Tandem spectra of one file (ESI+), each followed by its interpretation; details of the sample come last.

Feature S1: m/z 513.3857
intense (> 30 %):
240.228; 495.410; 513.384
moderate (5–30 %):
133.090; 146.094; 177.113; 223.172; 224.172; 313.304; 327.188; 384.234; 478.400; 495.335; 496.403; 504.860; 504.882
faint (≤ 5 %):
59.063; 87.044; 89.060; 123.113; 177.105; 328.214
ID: By mass alone: 89.060 C4H9O2+, 87.044 C4H7O2+. No confident formula. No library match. Retention time: 2.9 min.

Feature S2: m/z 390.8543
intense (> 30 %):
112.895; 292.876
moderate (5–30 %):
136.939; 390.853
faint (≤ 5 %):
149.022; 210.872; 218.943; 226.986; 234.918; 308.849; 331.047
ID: Reads as inorganic or metal-containing ion. Retention time: 0.4 min.

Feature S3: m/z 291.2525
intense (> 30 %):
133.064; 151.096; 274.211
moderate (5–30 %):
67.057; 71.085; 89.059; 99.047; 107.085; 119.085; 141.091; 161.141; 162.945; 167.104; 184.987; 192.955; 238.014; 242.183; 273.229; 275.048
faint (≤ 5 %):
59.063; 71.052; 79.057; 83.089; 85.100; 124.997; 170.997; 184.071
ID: By mass alone: 89.059 C4H9O2+, 71.085 C5H11+. Commonly read as 89.059 (polyethylene glycol unit), though other structures fit. No confident formula. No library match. Retention time: 1.3 min.

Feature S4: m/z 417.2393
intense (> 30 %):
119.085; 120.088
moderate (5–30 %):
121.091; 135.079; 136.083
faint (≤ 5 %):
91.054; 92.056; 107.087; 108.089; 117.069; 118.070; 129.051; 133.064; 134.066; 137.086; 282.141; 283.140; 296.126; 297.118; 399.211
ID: By mass alone: 119.085 C9H11+. Formula candidates: C23H33N2O5+ (65% of fragment height). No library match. Retention time: 0.6 min.

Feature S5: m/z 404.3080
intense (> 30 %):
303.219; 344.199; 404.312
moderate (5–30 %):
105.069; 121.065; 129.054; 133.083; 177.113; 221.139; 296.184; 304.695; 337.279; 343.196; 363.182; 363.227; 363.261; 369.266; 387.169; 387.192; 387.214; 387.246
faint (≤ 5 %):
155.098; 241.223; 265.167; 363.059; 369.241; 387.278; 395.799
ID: By mass alone: 121.065 C8H9O+, 105.069 C8H9+. No confident formula. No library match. Retention time: 1.8 min.

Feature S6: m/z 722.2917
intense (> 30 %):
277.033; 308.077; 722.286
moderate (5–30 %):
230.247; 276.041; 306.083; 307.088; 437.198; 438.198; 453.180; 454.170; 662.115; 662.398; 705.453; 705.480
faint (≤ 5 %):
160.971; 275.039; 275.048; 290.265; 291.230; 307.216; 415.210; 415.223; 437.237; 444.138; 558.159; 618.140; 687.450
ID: Formula candidates: C31H48NO18+ (78% of fragment height). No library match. Retention time: 0.8 min.

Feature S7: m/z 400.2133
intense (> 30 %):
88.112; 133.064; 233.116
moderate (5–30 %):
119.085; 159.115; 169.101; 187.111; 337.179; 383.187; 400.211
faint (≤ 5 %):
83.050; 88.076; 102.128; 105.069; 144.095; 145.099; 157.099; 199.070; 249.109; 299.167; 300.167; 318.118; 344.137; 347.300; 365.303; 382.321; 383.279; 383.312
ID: Best ion formula, uncertain: C23H30NO5+. Retention time: 1.1 min.
Fragment ions: 119.085 C9H11+; 133.064 C9H9O+; 169.101 C13H13+; 187.111 C13H15O+; 233.116 C14H17O3+ loss of C9H13NO2; 337.179 C22H25O3+ loss of CH5NO2; 383.187 C23H27O5+ loss of NH3; 400.211 C23H30NO5+ (precursor)

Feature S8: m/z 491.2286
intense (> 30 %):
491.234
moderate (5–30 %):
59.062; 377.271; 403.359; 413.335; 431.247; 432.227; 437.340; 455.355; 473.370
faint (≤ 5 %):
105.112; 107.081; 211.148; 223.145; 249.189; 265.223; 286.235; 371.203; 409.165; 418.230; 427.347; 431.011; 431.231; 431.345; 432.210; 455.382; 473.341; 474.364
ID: By mass alone: 107.081 C3H11N2O2+, 105.112 C3H13N4+. No confident formula. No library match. Retention time: 1.0 min.

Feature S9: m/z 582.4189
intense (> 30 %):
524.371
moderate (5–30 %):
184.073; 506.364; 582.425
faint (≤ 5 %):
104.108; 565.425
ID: Formula candidates: C36H56NO5+ (87% of fragment height). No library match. Retention time: 2.3 min.

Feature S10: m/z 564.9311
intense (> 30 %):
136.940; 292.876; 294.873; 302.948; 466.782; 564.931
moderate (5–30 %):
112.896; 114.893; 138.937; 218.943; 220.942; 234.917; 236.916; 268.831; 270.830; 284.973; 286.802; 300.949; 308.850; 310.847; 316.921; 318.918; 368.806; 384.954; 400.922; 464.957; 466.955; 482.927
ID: Reads as inorganic or metal-containing ion. Retention time: 0.4 min.

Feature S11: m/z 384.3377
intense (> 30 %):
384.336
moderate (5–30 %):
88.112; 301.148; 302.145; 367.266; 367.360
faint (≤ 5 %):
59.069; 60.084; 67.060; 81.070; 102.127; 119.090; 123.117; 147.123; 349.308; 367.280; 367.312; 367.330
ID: By mass alone: 147.123 C5H15N4O+, 123.117 C9H15+, 88.112 C5H14N+. No confident formula. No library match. Retention time: 2.9 min.

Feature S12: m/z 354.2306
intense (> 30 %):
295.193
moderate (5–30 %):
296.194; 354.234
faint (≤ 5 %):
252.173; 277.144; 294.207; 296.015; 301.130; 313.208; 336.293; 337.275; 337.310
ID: No confident formula. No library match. Retention time: 2.3 min.

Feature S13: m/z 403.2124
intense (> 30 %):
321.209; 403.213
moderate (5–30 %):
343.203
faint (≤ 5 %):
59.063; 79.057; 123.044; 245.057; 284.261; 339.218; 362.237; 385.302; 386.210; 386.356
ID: Formula candidates: C24H27N4O2+ (68% of fragment height). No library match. Retention time: 2.4 min.

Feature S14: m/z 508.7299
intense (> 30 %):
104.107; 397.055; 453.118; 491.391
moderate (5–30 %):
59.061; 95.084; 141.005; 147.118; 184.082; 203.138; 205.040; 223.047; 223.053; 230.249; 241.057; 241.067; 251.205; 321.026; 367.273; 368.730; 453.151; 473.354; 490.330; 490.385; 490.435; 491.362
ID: By mass alone: 104.107 C5H14NO+, 59.061 C2H7N2+. Commonly read as 104.107 (choline), though other structures fit. No confident formula. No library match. Retention time: 2.0 min.

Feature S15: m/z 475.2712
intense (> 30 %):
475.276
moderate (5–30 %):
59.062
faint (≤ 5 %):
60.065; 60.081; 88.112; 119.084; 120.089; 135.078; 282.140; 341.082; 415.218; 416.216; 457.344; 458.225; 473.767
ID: By mass alone: 88.112 C5H14N+, 60.081 C3H10N+. No confident formula. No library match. Retention time: 0.8 min.

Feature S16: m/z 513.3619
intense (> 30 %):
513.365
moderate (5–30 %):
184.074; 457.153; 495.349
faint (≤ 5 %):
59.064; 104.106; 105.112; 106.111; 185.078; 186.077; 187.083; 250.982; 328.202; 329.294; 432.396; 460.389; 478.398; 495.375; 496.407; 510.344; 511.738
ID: Mass differences fit H2O to 495.349. By mass alone: 104.106 C5H14NO+. No confident formula. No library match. Retention time: 2.0 min.

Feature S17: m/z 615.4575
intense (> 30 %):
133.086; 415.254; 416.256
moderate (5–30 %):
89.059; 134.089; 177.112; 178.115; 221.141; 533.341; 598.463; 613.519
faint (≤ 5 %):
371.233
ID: Best ion formula, uncertain: C36H64NaO6+. This ion alone may not settle the call. Retention time: 1.9 min.

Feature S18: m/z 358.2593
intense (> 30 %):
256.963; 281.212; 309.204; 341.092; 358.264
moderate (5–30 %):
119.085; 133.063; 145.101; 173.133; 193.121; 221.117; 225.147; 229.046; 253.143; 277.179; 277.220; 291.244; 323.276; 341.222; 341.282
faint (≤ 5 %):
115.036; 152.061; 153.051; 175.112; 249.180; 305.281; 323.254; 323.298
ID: Best ion formula, uncertain: C19H36NO5+. Retention time: 1.3 min.
Fragment ions: 119.085 C9H11+; 145.101 C11H13+; 173.133 C13H17+ loss of C6H19NO5; 193.121 C12H17O2+ loss of C7H19NO3; 225.147 C13H21O3+ loss of C6H15NO2; 277.179 C17H25O3+ loss of C2H11NO2; 281.212 C17H29O3+ loss of C2H7NO2; 309.204 C18H29O4+ loss of CH7NO

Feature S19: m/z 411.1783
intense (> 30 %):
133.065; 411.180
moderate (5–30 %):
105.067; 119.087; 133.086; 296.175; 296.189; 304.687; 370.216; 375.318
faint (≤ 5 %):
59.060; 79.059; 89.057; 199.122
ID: Best ion formula, uncertain: C22H28NaO6+. Retention time: 2.1 min.
Fragment ions: 133.065 C9H9O+; 411.180 C22H28NaO6+ (precursor)

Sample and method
Species: Homo sapiens
Material: plasma
Method: reversed-phase LC-MS QTOF positive mode
Clinical group: Diabetic
Neuropathy: no neuropathy
Project: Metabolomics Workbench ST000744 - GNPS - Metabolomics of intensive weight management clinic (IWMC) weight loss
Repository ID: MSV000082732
